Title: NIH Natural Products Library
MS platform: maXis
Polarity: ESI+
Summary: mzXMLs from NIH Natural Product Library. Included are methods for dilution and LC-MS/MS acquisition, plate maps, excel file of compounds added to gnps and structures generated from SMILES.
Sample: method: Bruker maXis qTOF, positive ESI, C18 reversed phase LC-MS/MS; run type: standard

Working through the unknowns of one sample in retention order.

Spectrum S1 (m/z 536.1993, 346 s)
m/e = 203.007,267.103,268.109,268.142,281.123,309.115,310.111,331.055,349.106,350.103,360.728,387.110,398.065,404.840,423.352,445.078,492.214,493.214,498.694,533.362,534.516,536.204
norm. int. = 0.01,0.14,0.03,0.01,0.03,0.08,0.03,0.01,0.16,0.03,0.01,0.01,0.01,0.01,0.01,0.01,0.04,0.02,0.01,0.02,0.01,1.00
assignment = -,C17H15O3+,-,-,-,C19H17O4+,C18H16NO4+,C18H12NaO5+,-,-,-,-,-,-,-,-,C30H31NNaO4+ loss of CO2,-,-,-,-,C31H31NNaO6+ (precursor)
[M+Na]+ of C31H31NO6; best candidate, uncertain: Cc1c(CCC(=O)N2CCC(C(=O)O)(c3ccccc3)CC2)c(=O)oc2cc3oc4c(c3cc12)CCCC4. Class: Coumarins and derivatives. This ion alone may not settle the call. (p = 0.65)

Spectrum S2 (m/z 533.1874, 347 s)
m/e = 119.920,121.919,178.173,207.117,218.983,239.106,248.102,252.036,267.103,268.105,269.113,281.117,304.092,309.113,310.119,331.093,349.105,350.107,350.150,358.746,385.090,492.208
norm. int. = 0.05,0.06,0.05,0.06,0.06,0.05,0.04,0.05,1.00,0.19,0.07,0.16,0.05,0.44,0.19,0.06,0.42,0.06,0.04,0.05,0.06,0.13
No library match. Candidate ion formulas, none certain: C24H29N4O10+ 0.12.

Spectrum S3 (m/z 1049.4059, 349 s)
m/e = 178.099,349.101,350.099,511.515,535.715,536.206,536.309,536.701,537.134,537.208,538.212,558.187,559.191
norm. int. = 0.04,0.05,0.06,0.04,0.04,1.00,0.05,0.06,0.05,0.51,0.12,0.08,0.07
Composition C62H62N2NaO12+; not identified further. This ion alone may not settle the call. Some main peaks are unassigned, so the spectrum may be mixed.

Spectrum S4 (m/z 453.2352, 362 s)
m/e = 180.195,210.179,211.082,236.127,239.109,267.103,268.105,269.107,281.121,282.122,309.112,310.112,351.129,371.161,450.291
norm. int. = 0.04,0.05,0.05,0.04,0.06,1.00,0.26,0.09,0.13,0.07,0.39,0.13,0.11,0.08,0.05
assignment = -,-,-,C13H18NO3+,C16H15O2+,C17H15O3+,-,-,C18H17O3+,-,C19H17O4+,C18H16NO4+,-,-,-
Ion formula probably C26H33N2O5+. (p = 0.57).
Candidates for C26H32N2O5 [M+H]+, with the chance of each: Cc1c(CCC(=O)NCCCN2CCOCC2)c(=O)oc2cc3oc4c(c3cc12)CCCC4: 0.21; Cc1c(CCC(=O)N(C(=O)NC(C)C)C(C)C)c(=O)oc2cc3oc4c(c3cc12)CCCC4: 0.07; not listed: 0.72

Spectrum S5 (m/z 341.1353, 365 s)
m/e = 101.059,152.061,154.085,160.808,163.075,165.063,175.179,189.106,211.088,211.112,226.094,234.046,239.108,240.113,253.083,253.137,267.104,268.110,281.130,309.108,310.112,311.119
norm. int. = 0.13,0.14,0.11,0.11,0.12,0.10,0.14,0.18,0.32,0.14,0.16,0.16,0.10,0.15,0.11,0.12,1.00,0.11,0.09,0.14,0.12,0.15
assignment = C5H9O2+,-,-,-,-,-,-,-,-,-,-,-,C16H15O2+,-,C14H14NaO3+ loss of C4H8O2,-,C17H15O3+ loss of CH7NaO2,-,-,C17H18NaO4+ loss of CH4O,-,-
Ion formula probably C18H22NaO5+. (p = 0.53)

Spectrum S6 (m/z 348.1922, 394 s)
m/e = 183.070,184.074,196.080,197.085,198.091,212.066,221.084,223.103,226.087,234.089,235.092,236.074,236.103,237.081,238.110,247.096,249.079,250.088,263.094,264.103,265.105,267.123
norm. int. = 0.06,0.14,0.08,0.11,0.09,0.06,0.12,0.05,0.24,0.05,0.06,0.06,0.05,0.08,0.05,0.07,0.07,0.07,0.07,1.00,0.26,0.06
assignment = -,C12H10NO+,-,-,C13H12NO+,-,-,-,C14H12NO2+,C16H12NO+,-,C15H10NO2+,-,-,-,-,-,C16H12NO2+ loss of C7H14,-,C17H14NO2+ loss of C6H12,-,-
Tentatively Mahanine, CC(C)=CCCC1(C)C=Cc2c(c(C)cc3c2[nH]c2cc(O)ccc23)O1 or a related isomer (C23H25NO2, [M+H]+). Class: Indoles and derivatives. (p = 0.55).
Candidates for C23H25NO2 [M+H]+, with the chance of each: Mahanine, CC(C)=CCCC1(C)C=Cc2c(c(C)cc3c2[nH]c2cc(O)ccc23)O1: 0.24; CC(C)=CCCC1Oc2c(C)cc3c([nH]c4cc(O)ccc43)c2C=C1C: 0.17; Pyrafoline D, CC(C)=CCCC1(C)C=Cc2c(ccc3c2[nH]c2cc(O)c(C)cc23)O1: 0.09; C=C(C)CCCC1(C)C=Cc2c(cc(O)c3c2[nH]c2ccc(C)cc23)O1 (in silico): 0.04; not listed: 0.46

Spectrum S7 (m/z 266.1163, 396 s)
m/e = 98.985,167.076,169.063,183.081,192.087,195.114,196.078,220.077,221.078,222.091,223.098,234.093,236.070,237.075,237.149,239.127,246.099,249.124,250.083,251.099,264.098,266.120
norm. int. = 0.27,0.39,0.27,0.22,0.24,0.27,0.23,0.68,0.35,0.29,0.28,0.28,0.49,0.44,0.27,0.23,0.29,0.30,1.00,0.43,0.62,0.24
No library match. No formula scored well. Neutral losses: CH4O to 234.093, C2H6O to 220.077.

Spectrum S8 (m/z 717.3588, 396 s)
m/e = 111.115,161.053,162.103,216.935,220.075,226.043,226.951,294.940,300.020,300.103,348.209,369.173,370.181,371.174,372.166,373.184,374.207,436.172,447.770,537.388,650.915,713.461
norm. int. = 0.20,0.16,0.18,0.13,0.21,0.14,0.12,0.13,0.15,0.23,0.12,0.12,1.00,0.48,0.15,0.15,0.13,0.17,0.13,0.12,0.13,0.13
assignment = -,C3H10N2NaO4+,-,-,-,-,-,-,-,-,-,-,-,-,-,-,C23H29NNaO2+,-,-,-,-,-
Tentatively Mahanine, CC(C)=CCCC1(C)C=Cc2c(c(C)cc3c2[nH]c2cc(O)ccc23)O1 or a related isomer (C23H25NO2, [2M+Na]+). Class: Indoles and derivatives. This ion alone may not settle the call. (p = 0.51)

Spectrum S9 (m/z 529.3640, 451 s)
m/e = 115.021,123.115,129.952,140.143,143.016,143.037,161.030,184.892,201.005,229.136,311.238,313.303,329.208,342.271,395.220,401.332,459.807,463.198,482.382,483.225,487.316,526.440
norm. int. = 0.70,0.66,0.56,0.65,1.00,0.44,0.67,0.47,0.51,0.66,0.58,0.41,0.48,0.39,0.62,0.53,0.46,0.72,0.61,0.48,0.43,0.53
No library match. No formula scored well. Neutral losses: C3H6 to 487.316. Fragments with one fitting formula: 140.143 C9H18N+.

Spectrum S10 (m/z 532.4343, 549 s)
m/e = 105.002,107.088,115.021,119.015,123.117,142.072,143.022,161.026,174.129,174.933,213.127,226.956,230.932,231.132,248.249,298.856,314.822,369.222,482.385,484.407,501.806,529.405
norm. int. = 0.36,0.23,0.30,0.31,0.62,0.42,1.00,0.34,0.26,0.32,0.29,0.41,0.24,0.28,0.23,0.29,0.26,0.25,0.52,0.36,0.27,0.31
Ion formula probably C33H58NO4+. Some main peaks are unassigned, so the spectrum may be mixed.

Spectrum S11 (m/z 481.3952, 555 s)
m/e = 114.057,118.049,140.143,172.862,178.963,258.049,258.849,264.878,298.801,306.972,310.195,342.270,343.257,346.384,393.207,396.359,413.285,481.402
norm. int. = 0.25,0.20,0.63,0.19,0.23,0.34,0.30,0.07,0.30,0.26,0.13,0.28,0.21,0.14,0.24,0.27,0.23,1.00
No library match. No formula scored well. Fragments with one fitting formula: 140.143 C9H18N+, 118.049 C4H8NO3+, 114.057 C5H8NO2+.
